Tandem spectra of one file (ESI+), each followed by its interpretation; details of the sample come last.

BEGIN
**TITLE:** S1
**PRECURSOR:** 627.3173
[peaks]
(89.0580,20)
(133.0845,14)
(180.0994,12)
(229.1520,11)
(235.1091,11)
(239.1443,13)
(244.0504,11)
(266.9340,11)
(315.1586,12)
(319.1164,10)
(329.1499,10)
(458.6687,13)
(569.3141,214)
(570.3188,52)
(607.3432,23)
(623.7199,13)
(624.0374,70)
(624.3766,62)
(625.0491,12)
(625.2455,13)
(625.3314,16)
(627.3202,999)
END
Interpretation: Tentative composition C36H43N4O6+. RT = 178 s

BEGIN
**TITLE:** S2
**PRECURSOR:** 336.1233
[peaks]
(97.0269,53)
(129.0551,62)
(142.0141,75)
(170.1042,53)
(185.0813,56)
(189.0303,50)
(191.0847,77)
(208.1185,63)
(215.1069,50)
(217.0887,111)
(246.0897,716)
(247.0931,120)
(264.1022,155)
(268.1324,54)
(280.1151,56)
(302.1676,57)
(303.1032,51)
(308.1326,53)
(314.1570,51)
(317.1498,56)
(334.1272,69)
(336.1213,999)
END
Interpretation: Tentative composition C20H18NO4+. RT = 162 s

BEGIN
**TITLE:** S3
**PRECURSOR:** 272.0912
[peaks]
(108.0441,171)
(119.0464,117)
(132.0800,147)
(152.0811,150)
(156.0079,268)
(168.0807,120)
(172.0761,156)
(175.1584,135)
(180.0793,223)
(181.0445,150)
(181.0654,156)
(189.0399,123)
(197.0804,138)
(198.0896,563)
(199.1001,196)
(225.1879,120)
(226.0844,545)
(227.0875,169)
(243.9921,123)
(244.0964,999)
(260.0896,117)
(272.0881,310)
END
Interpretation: Tentative composition C15H14NO4+. RT = 154 s

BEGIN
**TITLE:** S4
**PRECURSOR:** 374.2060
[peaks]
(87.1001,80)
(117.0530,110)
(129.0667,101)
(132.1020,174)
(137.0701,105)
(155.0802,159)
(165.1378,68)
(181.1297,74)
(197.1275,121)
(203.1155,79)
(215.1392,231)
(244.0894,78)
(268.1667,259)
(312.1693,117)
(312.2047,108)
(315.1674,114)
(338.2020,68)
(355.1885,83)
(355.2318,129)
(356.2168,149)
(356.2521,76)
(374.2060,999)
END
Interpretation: Low-mass fragments fit 165.1378 C10H17N2+, 132.1020 C6H14NO2+. RT = 161 s

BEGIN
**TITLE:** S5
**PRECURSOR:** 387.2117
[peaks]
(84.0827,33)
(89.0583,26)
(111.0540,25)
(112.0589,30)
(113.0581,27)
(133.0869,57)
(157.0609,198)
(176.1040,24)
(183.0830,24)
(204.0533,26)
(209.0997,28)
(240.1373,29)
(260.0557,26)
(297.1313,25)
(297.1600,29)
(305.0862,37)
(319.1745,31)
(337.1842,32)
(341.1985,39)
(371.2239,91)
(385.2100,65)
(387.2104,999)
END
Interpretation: Low-mass fragments fit 157.0609 C6H9N2O3+. RT = 146 s

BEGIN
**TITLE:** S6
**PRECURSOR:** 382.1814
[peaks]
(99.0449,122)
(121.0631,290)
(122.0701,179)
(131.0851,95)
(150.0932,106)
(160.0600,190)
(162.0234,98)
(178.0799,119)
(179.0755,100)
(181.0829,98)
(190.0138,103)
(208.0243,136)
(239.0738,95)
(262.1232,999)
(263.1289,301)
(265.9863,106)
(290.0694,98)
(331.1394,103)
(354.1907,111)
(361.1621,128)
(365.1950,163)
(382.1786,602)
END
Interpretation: Low-mass fragments fit 160.0600 C6H10NO4+, 131.0851 C10H11+. RT = 236 s

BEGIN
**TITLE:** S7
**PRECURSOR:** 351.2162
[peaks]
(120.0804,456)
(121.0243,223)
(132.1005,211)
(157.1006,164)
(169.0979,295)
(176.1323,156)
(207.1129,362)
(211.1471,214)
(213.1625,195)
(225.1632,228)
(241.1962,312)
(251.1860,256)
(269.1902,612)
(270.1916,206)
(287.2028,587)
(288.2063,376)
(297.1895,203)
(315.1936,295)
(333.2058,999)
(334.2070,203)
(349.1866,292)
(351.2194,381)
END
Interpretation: Precursor loses H2O to 333.2058. Low-mass fragments fit 157.1006 C12H13+, 120.0804 C8H10N+. RT = 152 s

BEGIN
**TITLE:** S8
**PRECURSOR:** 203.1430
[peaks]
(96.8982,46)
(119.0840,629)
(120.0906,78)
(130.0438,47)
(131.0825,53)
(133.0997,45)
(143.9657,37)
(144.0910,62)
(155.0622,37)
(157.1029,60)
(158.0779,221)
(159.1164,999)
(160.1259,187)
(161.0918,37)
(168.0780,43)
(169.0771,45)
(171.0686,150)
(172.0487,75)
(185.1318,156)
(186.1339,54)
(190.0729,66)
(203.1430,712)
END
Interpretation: Composition C14H19O+; not identified further. RT = 172 s

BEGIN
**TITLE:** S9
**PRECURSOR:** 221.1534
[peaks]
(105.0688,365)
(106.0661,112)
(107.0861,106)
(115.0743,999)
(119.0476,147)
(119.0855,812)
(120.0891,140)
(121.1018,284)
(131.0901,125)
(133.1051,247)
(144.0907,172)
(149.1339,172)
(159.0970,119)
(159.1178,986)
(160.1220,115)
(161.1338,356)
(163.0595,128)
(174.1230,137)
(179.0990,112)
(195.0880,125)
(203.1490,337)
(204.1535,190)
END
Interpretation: Composition C14H21O2+; not identified further. RT = 172 s

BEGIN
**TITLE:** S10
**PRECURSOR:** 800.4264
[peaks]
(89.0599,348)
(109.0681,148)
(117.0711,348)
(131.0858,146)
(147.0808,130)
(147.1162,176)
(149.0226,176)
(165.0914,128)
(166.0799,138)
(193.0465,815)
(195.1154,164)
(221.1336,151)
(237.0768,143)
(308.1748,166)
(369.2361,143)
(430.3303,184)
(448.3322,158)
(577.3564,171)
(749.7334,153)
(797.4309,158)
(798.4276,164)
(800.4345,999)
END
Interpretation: Low-mass fragments fit 149.0226 C8H5O3+, 147.1162 C11H15+, 131.0858 C10H11+, 89.0599 C4H9O2+. RT = 226 s

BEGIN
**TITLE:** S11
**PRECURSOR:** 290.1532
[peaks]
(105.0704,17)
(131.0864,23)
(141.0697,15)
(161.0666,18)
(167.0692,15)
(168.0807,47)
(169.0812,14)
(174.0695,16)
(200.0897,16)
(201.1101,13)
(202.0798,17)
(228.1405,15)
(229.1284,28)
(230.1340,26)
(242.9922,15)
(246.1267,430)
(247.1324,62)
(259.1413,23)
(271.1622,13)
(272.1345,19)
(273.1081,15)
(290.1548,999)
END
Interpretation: Formula candidates: C20H20NO+ (score 0.12, explains 29%). RT = 214 s

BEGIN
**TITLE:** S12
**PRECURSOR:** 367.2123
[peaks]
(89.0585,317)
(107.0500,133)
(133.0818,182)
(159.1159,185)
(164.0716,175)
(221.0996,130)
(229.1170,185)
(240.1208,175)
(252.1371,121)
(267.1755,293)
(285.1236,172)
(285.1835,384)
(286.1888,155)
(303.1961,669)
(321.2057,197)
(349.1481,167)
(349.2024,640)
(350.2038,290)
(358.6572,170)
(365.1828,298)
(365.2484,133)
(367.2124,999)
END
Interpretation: Precursor loses H2O to 349.2024, CH2O2 to 321.2057, CH2O2 + H2O to 303.1961. RT = 147 s

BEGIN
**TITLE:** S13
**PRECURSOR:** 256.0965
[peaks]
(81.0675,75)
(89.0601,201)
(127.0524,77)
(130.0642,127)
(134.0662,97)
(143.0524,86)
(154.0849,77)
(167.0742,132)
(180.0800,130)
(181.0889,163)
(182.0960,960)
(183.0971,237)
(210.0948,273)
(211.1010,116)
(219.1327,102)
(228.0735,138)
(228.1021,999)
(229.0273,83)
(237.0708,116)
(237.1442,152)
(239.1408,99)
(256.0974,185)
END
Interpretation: C15H14NO3+; most likely C15H13NO3 as [M+H]+. No structure assigned. Estimated probability 0.79. RT = 210 s.
Annotated peaks: 130.0642 = C9H8N+; 180.0800 = C13H10N+; 181.0889 = C13H11N+•; 182.0960 = C13H12N+; 228.1021 = C14H14NO2+; 256.0974 = C15H14NO3+ (precursor)

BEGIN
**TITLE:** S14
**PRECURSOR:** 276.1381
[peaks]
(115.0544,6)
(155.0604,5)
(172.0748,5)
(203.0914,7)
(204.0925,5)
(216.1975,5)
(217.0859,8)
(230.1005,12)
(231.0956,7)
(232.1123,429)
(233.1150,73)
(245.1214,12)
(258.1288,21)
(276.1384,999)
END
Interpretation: Formula candidates: C19H18NO+ (score 0.96, explains 42%). Top candidate: [M+H]+ of C19H17NO. RT = 200 s

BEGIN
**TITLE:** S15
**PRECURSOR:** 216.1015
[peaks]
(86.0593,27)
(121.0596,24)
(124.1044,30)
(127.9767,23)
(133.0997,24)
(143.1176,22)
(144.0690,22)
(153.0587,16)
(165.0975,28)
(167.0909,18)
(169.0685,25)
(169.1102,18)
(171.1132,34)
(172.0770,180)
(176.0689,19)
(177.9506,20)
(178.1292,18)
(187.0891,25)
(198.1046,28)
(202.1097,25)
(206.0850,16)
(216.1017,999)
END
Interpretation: Tentative composition C13H14NO2+. A better scan would help confirm this. RT = 137 s

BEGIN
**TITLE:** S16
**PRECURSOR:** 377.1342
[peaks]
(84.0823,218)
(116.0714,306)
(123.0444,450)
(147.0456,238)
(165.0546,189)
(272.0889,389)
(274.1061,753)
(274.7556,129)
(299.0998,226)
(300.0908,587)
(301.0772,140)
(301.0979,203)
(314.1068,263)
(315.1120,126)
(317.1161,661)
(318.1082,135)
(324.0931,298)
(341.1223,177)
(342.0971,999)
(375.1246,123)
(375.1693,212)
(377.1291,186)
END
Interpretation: Precursor loses H2O + NH3 to 342.0971. Low-mass fragments fit 123.0444 C7H7O2+. RT = 132 s

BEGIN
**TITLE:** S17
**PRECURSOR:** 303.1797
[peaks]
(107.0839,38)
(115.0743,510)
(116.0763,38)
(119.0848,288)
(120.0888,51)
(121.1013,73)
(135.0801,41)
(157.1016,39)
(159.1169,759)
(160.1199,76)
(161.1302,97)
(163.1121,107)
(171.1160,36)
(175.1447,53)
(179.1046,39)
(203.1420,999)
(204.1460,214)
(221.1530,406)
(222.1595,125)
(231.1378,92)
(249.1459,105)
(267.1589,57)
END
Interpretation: C15H27O6+; most likely C15H26O6 as [M+H]+. No structure assigned. Estimated probability 0.73. RT = 171 s.
Annotated peaks: 115.0743 = C6H11O2+; 119.0848 = C9H11+; 121.1013 = C9H13+; 135.0801 = C9H11O+; 159.1169 = C12H15+; 163.1121 = C11H15O+; 203.1420 = C14H19O+; 221.1530 = C14H21O2+; 231.1378 = C15H19O2+; 267.1589 = C15H23O4+

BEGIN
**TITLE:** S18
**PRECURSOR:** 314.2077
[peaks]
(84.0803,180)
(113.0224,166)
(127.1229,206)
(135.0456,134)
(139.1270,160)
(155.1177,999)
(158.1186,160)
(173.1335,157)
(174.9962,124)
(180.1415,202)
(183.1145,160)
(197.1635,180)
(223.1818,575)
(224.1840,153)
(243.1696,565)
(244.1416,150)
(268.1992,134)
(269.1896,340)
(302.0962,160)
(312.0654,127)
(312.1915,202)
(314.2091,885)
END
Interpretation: Low-mass fragments fit 155.1177 C8H15N2O+, 127.1229 C7H15N2+, 84.0803 C5H10N+. RT = 229 s

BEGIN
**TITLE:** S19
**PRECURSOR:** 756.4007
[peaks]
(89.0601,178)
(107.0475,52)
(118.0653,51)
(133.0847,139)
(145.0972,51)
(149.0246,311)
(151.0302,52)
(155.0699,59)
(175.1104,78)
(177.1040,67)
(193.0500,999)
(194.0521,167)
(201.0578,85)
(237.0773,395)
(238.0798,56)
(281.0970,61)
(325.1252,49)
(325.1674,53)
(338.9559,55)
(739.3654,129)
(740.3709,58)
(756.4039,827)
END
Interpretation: Low-mass fragments fit 155.0699 C8H11O3+, 145.0972 C6H13N2O2+, 118.0653 C8H8N+, 89.0601 C4H9O2+. RT = 222 s

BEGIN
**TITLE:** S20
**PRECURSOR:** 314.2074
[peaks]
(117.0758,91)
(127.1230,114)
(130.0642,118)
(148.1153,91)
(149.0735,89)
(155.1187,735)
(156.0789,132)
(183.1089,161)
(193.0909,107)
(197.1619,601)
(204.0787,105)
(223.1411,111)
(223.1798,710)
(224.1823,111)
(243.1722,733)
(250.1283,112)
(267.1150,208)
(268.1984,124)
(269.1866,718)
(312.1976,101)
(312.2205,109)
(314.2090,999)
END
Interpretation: Precursor loses CH3NO to 269.1866. Low-mass fragments fit 127.1230 C7H15N2+. RT = 199 s

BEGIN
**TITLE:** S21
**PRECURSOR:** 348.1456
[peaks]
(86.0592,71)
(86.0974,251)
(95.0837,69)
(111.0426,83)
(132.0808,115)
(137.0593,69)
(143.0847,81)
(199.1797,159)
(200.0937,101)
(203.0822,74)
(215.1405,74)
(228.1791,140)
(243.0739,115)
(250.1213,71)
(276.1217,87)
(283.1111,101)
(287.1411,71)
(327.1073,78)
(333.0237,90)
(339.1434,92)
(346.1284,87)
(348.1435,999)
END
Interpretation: Low-mass fragments fit 132.0808 C9H10N+. RT = 127 s

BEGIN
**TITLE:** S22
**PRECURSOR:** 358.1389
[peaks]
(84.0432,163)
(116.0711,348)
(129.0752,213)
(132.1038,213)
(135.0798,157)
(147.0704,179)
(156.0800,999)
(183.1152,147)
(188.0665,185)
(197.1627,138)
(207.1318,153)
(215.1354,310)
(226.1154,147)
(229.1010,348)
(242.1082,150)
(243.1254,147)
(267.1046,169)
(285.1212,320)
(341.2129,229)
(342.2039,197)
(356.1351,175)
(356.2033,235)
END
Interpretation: Low-mass fragments fit 156.0800 C11H10N+, 135.0798 C9H11O+. RT = 138 s

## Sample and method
Organism: Homo sapiens
Instrument: maXis
Study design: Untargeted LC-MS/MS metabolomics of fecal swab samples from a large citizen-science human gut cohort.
Material: feces
Extract: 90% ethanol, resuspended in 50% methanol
Data set: AmericanGut3K dataset
